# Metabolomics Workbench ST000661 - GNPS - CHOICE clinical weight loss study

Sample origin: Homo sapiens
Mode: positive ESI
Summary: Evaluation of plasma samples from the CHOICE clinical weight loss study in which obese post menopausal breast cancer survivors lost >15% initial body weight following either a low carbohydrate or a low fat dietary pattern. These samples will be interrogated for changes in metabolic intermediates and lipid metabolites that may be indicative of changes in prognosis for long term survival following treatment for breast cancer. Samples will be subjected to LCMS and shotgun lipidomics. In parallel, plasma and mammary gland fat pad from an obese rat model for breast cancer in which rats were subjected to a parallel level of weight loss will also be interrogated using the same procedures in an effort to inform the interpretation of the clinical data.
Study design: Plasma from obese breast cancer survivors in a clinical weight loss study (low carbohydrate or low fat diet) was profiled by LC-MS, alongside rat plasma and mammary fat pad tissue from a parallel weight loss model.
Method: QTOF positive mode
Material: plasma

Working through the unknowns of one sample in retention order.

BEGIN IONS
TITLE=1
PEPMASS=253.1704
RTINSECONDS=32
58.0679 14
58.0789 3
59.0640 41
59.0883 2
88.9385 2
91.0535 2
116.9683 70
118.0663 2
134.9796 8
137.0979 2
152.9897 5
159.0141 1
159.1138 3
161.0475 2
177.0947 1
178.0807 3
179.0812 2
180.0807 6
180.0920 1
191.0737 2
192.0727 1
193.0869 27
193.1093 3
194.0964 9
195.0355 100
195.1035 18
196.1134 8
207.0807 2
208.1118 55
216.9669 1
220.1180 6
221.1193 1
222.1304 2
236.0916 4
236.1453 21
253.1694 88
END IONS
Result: Best ion formula, uncertain: C17H21N2+. Much of the strong signal is not assigned to this ion.

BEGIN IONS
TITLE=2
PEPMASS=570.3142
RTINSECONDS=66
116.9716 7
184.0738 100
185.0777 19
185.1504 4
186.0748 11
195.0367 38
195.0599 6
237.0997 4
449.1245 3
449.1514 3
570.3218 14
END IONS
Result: Best ion formula, uncertain: C29H49NO8P+. A better scan would help confirm this.
Fragment ions: m/z 184.0738 C5H15NO4P+; m/z 570.3218 precursor

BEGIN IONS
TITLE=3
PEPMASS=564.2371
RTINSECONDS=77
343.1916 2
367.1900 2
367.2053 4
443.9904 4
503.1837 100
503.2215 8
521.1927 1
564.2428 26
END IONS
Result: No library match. Tentative formulas, best first: C35H34NO6+ (score 0.42, explains 85%).
